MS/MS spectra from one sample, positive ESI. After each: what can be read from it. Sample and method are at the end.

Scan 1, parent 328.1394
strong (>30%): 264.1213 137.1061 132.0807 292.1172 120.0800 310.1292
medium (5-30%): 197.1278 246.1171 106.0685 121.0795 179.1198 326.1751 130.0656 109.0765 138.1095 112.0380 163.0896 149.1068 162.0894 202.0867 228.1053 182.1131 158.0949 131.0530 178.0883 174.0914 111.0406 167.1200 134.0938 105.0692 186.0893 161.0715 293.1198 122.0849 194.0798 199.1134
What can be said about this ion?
C15H22NO7+; most likely C15H21NO7 as [M+H]+. No structure assigned. Observed at 1.8 min.

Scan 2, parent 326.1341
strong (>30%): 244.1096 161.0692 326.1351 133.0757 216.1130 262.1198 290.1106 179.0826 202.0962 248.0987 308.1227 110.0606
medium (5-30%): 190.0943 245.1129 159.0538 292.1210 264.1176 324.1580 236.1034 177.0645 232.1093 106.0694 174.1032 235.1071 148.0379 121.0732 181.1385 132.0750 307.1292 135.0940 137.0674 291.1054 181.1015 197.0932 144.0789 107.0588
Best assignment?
C14H20N3O6+; most likely C14H19N3O6 as [M+H]+. No structure assigned. Observed at 2.0 min.
Peak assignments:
110.0606: C6H8NO+
133.0757: C8H9N2+
174.1032: C10H12N3+
177.0645: C9H9N2O2+
179.0826: C9H11N2O2+
197.0932: C9H13N2O3+
202.0962: C11H12N3O+
216.1130: C12H14N3O+
232.1093: C12H14N3O2+
235.1071: C12H15N2O3+
236.1034: C11H14N3O3+
244.1096: C13H14N3O2+
262.1198: C13H16N3O3+
308.1227: C14H18N3O5+
326.1351: C14H20N3O6+ (precursor)

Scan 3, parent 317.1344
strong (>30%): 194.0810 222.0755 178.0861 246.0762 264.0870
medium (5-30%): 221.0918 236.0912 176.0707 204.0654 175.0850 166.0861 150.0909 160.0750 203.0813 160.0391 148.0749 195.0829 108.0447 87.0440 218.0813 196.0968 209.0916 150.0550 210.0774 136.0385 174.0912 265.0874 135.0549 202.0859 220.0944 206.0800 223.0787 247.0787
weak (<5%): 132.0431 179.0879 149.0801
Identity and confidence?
Best ion formula, uncertain: C13H21N2O7+. Observed at 1.7 min.
Peak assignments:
87.0440: C4H7O2+
108.0447: C6H6NO+
132.0431: C8H6NO+
135.0549: C7H7N2O+
136.0385: C7H6NO2+
148.0749: C9H10NO+
150.0550: C8H8NO2+
150.0909: C9H12NO+
160.0391: C9H6NO2+
160.0750: C10H10NO+
166.0861: C9H12NO2+
174.0912: C11H12NO+
176.0707: C10H10NO2+
178.0861: C10H12NO2+
194.0810: C10H12NO3+
196.0968: C10H14NO3+
202.0859: C12H12NO2+
203.0813: C11H11N2O2+
204.0654: C11H10NO3+
206.0800: C11H12NO3+
209.0916: C10H13N2O3+
210.0774: C10H12NO4+
218.0813: C12H12NO3+
221.0918: C11H13N2O3+
222.0755: C11H12NO4+
236.0912: C12H14NO4+
246.0762: C13H12NO4+
264.0870: C13H14NO5+

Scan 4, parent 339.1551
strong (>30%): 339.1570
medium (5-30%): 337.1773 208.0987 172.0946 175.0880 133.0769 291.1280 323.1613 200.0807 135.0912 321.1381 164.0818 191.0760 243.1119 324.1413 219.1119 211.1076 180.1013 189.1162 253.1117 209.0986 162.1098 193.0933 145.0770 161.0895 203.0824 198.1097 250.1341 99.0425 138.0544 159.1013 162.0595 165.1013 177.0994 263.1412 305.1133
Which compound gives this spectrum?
The ion is C16H23N2O6+. This scan alone may not settle the call. Observed at 2.1 min.

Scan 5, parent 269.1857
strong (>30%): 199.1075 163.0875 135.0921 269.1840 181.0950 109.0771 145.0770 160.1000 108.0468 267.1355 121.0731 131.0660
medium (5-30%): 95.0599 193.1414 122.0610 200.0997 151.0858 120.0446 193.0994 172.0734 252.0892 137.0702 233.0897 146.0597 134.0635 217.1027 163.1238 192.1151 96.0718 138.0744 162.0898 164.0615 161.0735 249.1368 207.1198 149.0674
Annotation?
By mass alone: 122.0610 C7H8NO+, 109.0771 C6H9N2+, 95.0599 C5H7N2+. Formula candidates: C14H25N2O3+ (score 0.22, explains 47%). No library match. Observed at 2.0 min.

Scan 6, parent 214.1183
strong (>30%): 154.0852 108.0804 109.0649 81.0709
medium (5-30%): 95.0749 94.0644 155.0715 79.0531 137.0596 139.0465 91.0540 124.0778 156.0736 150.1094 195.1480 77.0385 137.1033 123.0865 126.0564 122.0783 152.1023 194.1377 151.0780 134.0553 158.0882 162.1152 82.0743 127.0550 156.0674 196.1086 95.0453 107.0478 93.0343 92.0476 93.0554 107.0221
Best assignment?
C9H16N3O3+; most likely C9H15N3O3 as [M+H]+. No structure assigned. Observed at 2.1 min.
Peak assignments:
77.0385: C6H5+
79.0531: C6H7+
81.0709: C6H9+
91.0540: C7H7+
93.0343: C6H5O+
93.0554: C3H9O3+
94.0644: C6H8N+
108.0804: C7H10N+
109.0649: C7H9O+
134.0553: C3H8N3O3+
137.0596: C8H9O2+
154.0852: C8H12NO2+
196.1086: C9H14N3O2+

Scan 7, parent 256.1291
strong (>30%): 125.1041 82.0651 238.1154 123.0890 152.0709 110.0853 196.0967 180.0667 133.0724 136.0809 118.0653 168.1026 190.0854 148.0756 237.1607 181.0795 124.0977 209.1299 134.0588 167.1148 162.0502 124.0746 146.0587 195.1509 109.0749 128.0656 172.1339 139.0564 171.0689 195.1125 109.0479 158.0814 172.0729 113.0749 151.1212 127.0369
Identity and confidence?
Best ion formula, uncertain: C11H18N3O4+. This scan alone may not settle the call. Observed at 2.1 min.

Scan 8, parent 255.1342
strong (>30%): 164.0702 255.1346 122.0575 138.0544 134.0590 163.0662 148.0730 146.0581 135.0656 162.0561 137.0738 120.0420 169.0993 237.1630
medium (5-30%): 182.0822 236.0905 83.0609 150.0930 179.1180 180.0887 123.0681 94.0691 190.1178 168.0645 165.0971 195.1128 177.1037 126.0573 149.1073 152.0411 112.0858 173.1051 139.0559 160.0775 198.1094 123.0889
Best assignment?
C12H19N2O4+; most likely C12H18N2O4 as [M+H]+. No structure assigned. Observed at 2.0 min.
Peak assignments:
83.0609: C4H7N2+
123.0681: C7H9NO+•
134.0590: C8H8NO+
135.0656: C5H11O4+
138.0544: C7H8NO2+
149.1073: C9H13N2+
164.0702: C9H10NO2+
168.0645: C8H10NO3+
179.1180: C10H15N2O+
180.0887: C9H12N2O2+•
182.0822: C9H12NO3+
195.1128: C10H15N2O2+
255.1346: C12H19N2O4+ (precursor)

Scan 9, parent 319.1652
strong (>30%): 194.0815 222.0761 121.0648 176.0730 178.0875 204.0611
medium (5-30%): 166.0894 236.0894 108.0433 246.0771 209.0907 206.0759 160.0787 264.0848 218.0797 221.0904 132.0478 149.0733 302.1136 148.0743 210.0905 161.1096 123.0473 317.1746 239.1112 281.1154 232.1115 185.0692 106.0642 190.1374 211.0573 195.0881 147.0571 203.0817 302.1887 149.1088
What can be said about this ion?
C17H23N2O4+; most likely C17H22N2O4 as [M+H]+. No structure assigned. Observed at 2.0 min.

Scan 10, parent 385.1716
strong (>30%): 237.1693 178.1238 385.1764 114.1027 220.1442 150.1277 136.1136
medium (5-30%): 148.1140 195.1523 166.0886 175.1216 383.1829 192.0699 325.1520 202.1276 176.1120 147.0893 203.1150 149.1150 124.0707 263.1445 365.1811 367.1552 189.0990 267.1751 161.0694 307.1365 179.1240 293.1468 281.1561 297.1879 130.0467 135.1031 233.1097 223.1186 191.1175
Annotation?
Neutral losses: C2H4O2 to 325.1520, C6H10O5 to 223.1186. By mass alone: 150.1277 C10H16N+. No confident formula. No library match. Observed at 1.7 min.

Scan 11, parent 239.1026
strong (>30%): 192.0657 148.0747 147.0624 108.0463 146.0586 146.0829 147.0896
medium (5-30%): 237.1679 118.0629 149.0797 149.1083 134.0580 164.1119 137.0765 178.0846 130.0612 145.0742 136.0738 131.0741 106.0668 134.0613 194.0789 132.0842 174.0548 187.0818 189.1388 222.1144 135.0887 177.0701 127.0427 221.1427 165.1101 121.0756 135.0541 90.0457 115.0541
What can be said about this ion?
C11H15N2O4+; most likely C11H14N2O4 as [M+H]+. No structure assigned. Observed at 1.7 min.

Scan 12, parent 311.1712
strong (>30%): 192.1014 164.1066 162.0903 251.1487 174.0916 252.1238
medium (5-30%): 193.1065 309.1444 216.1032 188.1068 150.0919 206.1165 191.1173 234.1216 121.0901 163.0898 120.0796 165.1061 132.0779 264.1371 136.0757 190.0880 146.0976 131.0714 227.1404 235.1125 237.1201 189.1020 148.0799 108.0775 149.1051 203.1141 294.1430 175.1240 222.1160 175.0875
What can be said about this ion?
Neutral losses: C2H4O2 to 251.1487. Formula candidates: C14H23N4O4+ (score 0.84, explains 78%). Top candidate: [M+H]+ of C14H22N4O4. Under C14H23N4O4+: peaks explained: 294.1430 C14H20N3O4+, 252.1238 C13H18NO4+, 251.1487 C12H19N4O2+, 227.1404 C11H19N2O3+, 216.1032 C13H14NO2+, 206.1165 C12H16NO2+, 203.1141 C7H15N4O3+, 192.1014 C11H14NO2+, 191.1173 C11H15N2O+, 189.1020 C11H13N2O+, 188.1068 C12H14NO+, 175.1240 C11H15N2+, 175.0875 C10H11N2O+, 174.0916 C11H12NO+, 164.1066 C10H14NO+, 162.0903 C10H12NO+, 150.0919 C9H12NO+, 136.0757 C8H10NO+, 131.0714 C6H11O3+, 120.0796 C8H10N+. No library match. Observed at 1.8 min.

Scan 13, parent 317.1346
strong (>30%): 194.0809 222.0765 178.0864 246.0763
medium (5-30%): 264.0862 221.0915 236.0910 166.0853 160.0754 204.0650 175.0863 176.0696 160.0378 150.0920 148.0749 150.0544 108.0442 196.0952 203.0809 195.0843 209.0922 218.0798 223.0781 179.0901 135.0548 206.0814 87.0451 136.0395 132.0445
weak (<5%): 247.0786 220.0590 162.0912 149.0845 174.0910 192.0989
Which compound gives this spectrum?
Best ion formula, uncertain: C13H21N2O7+. Observed at 1.7 min.
Peak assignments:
87.0451: C4H7O2+
108.0442: C6H6NO+
132.0445: C8H6NO+
135.0548: C7H7N2O+
136.0395: C7H6NO2+
148.0749: C9H10NO+
150.0544: C8H8NO2+
150.0920: C9H12NO+
160.0754: C10H10NO+
162.0912: C10H12NO+
166.0853: C9H12NO2+
174.0910: C11H12NO+
175.0863: C10H11N2O+
176.0696: C10H10NO2+
178.0864: C10H12NO2+
194.0809: C10H12NO3+
196.0952: C10H14NO3+
203.0809: C11H11N2O2+
204.0650: C11H10NO3+
206.0814: C11H12NO3+
209.0922: C10H13N2O3+
218.0798: C12H12NO3+
220.0590: C11H10NO4+
221.0915: C11H13N2O3+
222.0765: C11H12NO4+
236.0910: C12H14NO4+
246.0763: C13H12NO4+
264.0862: C13H14NO5+

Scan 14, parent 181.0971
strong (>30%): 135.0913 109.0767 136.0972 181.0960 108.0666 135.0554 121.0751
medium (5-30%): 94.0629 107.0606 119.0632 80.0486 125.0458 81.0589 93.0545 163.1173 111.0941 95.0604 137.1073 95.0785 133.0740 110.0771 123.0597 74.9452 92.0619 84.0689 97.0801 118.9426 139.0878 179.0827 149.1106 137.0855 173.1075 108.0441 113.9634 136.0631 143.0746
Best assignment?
The ion is C9H13N2O2+. Observed at 1.8 min.

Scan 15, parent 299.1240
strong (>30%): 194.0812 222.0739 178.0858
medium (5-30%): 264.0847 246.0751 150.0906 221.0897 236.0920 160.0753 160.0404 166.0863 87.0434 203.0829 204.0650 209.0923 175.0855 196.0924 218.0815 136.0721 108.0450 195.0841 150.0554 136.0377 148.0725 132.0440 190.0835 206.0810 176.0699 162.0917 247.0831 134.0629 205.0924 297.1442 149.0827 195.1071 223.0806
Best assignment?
Best ion formula, uncertain: C13H19N2O6+. Observed at 1.7 min.
Peak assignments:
87.0434: C4H7O2+
108.0450: C6H6NO+
132.0440: C8H6NO+
150.0554: C8H8NO2+
150.0906: C9H12NO+
160.0404: C9H6NO2+
160.0753: C10H10NO+
162.0917: C10H12NO+
166.0863: C9H12NO2+
175.0855: C10H11N2O+
176.0699: C10H10NO2+
178.0858: C10H12NO2+
194.0812: C10H12NO3+
203.0829: C11H11N2O2+
204.0650: C11H10NO3+
206.0810: C11H12NO3+
209.0923: C10H13N2O3+
218.0815: C12H12NO3+
236.0920: C12H14NO4+
246.0751: C13H12NO4+
264.0847: C13H14NO5+

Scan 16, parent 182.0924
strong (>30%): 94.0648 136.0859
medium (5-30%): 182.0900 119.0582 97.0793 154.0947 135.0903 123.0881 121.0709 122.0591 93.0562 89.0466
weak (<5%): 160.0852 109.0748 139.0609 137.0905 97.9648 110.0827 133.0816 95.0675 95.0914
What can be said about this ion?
C8H12N3O2+; most likely C8H11N3O2 as [M+H]+. No structure assigned. This scan alone may not settle the call. Observed at 1.7 min.
Peak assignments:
94.0648: C6H8N+
109.0748: C6H9N2+
122.0591: C7H8NO+
136.0859: C7H10N3+

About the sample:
Sample origin: Solanum tuberosum
Mass spectrometer: maXis Impact
Preparation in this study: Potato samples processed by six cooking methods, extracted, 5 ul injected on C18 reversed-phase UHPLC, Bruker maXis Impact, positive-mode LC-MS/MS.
Run details: flesh color: Purple; material: potato tuber; treatment: Chips; strain: All Blue; method: C18 reversed-phase, positive polarity, maXis Impact
Data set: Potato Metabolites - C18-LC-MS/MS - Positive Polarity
